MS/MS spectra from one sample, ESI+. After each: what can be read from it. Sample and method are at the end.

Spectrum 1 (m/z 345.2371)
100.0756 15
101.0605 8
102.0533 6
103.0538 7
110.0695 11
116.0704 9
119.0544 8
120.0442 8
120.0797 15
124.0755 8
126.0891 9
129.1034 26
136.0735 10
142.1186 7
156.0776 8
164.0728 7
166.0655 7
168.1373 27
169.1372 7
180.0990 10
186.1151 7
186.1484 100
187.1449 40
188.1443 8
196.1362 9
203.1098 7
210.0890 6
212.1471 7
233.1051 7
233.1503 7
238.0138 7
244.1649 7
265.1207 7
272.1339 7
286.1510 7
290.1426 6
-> Fragments with one fitting formula: 116.0704 C5H10NO2+, 102.0533 C4H8NO2+. Candidate ion formulas, none certain: C17H33N2O5+ (score 0.20, explains 84%). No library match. RT = 196 s

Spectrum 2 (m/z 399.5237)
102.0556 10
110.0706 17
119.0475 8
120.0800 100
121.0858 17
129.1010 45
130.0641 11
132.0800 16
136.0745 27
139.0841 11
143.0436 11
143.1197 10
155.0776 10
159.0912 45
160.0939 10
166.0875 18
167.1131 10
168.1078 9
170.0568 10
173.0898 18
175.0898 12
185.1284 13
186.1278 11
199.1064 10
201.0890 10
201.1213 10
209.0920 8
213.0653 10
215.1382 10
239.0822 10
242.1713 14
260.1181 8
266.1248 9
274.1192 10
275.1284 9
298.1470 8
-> Fragments with one fitting formula: 143.1197 C7H15N2O+, 143.0436 C5H7N2O3+, 102.0556 C4H8NO2+. No formula scored well. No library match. RT = 197 s

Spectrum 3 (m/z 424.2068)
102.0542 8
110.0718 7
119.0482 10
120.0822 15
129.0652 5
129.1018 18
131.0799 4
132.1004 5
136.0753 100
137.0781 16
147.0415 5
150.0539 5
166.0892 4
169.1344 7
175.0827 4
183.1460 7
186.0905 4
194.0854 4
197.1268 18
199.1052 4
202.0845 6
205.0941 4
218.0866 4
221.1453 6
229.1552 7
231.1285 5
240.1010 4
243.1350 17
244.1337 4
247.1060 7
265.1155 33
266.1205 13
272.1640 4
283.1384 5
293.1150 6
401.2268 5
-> Ion formula probably C20H30N3O7+. RT = 200 s.
Assigned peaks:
m/z 102.0542 C4H8NO2+
m/z 110.0718 C5H8N3+
m/z 119.0482 C8H7O+
m/z 129.0652 C5H9N2O2+
m/z 129.1018 C6H13N2O+
m/z 132.1004 C6H14NO2+
m/z 136.0753 C8H10NO+
m/z 147.0415 C4H7N2O4+
m/z 150.0539 C8H8NO2+
m/z 169.1344 C9H17N2O+
m/z 197.1268 C10H17N2O2+
m/z 229.1552 C11H21N2O3+
m/z 243.1350 C11H19N2O4+
m/z 244.1337 C15H18NO2+
m/z 247.1060 C13H15N2O3+
m/z 272.1640 C17H22NO2+
Ranked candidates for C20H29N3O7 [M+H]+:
Glu-Tyr-Leu, CC(C)CC(NC(=O)C(Cc1ccc(O)cc1)NC(=O)C(N)CCC(=O)O)C(=O)O (0.10)
Tyr-Glu-Ile, CCC(C)C(NC(=O)C(CCC(=O)O)NC(=O)C(N)Cc1ccc(O)cc1)C(=O)O (0.09)
Tyr-Glu-Leu, CC(C)CC(NC(=O)C(CCC(=O)O)NC(=O)C(N)Cc1ccc(O)cc1)C(=O)O (0.09)
Glu-Tyr-Ile, CCC(C)C(NC(=O)C(Cc1ccc(O)cc1)NC(=O)C(N)CCC(=O)O)C(=O)O (0.08)
none of these (0.64)

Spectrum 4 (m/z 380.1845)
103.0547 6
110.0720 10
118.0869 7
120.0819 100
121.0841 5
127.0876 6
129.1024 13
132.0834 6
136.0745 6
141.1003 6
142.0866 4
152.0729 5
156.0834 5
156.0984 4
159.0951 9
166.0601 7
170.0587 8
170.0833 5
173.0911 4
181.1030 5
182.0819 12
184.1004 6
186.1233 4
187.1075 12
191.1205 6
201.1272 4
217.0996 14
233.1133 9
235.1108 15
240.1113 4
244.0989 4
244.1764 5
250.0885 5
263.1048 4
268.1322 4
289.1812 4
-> Fragments with one fitting formula: 118.0869 C5H12NO2+. Candidate ion formulas, none certain: C15H30N3O6S+ (score 0.11, explains 96%). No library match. RT = 206 s

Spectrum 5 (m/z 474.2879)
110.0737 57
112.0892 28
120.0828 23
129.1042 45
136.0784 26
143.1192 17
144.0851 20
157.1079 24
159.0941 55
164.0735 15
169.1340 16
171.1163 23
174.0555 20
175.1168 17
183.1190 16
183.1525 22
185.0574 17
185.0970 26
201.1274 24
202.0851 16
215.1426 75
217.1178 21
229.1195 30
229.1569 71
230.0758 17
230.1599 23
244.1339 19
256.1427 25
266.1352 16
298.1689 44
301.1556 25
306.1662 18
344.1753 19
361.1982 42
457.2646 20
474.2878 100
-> Precursor loses NH3 to 457.2646. Fragments with one fitting formula: 129.1042 C6H13N2O+. No formula scored well. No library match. RT = 207 s

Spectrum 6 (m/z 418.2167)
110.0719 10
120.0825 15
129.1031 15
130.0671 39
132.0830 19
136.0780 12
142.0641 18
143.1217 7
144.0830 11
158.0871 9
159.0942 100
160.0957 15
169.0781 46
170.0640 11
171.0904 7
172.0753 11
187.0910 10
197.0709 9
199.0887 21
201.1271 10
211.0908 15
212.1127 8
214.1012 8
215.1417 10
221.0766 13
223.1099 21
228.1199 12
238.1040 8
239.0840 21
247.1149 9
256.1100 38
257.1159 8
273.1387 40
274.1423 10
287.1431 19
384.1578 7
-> Candidate ion formulas, none certain: C22H32N3O3S+ (score 0.10, explains 100%). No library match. RT = 209 s

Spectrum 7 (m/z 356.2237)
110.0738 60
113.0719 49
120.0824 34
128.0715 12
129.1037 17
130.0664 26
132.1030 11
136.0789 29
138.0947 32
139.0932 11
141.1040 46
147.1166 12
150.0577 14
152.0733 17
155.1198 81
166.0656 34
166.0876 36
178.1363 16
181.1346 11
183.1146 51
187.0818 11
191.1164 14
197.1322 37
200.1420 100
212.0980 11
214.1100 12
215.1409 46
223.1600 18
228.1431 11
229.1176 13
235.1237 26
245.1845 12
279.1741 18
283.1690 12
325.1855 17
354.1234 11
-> Fragments with one fitting formula: 155.1198 C8H15N2O+, 141.1040 C7H13N2O+, 113.0719 C5H9N2O+. No formula scored well. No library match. RT = 210 s

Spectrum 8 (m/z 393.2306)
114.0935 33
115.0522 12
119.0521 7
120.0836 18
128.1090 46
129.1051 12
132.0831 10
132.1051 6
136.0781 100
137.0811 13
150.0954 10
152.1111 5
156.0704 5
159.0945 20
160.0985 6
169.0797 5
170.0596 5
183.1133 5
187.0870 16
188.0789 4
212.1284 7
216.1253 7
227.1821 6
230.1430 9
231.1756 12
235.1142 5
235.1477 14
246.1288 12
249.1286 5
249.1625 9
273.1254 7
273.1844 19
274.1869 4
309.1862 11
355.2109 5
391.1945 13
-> Precursor loses C6H10O5 to 231.1756. Fragments with one fitting formula: 128.1090 C7H14NO+. No formula scored well. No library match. RT = 211 s

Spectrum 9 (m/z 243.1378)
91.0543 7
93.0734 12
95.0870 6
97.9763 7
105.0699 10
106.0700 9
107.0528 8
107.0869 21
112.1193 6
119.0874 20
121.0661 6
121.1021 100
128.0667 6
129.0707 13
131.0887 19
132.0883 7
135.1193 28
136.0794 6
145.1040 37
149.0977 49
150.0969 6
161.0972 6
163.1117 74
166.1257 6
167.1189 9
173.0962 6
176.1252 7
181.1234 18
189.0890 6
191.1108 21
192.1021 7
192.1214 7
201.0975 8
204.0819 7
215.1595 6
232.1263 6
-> Candidate ion formulas, none certain: C16H19O2+ (score 0.84, explains 51%). Under C16H19O2+: assigned ions: 189.0890 C12H13O2+, 173.0962 C12H13O+, 163.1117 C11H15O+, 161.0972 C11H13O+, 149.0977 C10H13O+, 129.0707 C10H9+, 121.1021 C9H13+, 121.0661 C8H9O+, 119.0874 C9H11+, 107.0869 C8H11+, 105.0699 C8H9+, 95.0870 C7H11+, 91.0543 C7H7+. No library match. RT = 211 s

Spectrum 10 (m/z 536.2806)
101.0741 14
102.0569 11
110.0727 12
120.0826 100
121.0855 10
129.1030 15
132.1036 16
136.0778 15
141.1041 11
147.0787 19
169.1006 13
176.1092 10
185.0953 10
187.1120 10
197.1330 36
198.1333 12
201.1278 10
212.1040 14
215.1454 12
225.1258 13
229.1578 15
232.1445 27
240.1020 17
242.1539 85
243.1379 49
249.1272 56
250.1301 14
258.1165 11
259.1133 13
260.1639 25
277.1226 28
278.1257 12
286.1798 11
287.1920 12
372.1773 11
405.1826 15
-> Fragments with one fitting formula: 141.1041 C7H13N2O+, 132.1036 C6H14NO2+, 102.0569 C4H8NO2+. No formula scored well. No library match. RT = 211 s

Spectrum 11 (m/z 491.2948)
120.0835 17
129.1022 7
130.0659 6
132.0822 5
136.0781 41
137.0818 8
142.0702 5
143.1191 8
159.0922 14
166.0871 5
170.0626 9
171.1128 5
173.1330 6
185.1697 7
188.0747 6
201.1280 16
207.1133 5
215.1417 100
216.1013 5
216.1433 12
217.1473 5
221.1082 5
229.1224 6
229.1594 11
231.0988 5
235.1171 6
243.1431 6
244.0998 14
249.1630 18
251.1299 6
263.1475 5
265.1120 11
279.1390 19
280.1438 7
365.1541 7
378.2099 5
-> Candidate ion formulas, none certain: C27H43N2O4S+ (score 0.13, explains 96%). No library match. RT = 213 s

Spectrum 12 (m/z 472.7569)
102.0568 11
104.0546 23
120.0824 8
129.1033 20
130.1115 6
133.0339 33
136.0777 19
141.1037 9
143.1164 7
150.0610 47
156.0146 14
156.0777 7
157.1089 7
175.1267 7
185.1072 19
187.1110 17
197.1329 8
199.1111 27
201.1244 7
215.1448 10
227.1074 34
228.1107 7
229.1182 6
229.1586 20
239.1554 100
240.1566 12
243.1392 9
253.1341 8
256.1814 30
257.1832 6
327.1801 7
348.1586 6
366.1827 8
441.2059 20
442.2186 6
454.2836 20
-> Fragments with one fitting formula: 102.0568 C4H8NO2+. No formula scored well. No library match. RT = 217 s

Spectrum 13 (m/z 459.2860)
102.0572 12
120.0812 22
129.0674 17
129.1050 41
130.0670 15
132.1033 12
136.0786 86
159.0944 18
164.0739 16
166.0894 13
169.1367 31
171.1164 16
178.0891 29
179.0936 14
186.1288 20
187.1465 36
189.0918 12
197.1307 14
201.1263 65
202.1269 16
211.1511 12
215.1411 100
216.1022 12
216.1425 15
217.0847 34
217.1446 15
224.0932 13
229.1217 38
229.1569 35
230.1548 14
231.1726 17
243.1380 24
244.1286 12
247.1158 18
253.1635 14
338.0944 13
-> Candidate ion formulas, none certain: C23H43N2O5S+ (score 0.11, explains 89%). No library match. RT = 218 s

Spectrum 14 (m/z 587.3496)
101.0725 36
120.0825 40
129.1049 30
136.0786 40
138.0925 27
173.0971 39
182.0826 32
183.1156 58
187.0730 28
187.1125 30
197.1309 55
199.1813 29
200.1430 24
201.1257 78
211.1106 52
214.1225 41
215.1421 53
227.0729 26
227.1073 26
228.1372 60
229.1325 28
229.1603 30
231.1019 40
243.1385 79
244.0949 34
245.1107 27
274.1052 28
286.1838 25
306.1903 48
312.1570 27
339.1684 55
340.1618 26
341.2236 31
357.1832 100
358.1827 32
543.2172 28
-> Fragments with one fitting formula: 101.0725 C4H9N2O+. No formula scored well. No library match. RT = 225 s

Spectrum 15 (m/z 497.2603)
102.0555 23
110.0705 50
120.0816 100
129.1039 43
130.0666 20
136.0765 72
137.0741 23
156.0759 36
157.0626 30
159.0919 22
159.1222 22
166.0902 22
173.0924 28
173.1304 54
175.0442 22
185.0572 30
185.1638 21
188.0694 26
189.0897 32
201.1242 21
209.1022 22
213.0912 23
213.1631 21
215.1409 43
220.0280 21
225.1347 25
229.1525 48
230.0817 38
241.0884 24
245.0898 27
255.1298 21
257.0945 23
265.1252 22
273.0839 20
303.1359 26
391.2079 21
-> Fragments with one fitting formula: 129.1039 C6H13N2O+, 102.0555 C4H8NO2+. No formula scored well. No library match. RT = 229 s

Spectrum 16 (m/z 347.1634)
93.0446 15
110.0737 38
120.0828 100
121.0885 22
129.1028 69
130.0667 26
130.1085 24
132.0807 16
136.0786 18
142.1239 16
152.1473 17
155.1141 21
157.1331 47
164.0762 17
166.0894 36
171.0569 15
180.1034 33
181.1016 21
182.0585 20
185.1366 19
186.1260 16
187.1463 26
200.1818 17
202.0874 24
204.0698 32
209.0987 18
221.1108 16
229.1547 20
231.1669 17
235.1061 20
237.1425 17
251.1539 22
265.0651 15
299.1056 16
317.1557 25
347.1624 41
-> Precursor loses CH2O to 317.1557. Candidate ion formulas, none certain: C15H27N2O5S+ (score 0.14, explains 96%). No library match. RT = 229 s

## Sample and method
Organism or sample type: Homo sapiens
Acquired on: maXis
Study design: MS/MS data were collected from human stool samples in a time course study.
Method: maXis instrument, MS/MS
Material: stool
Dataset: Human Stool Study from Human Stool
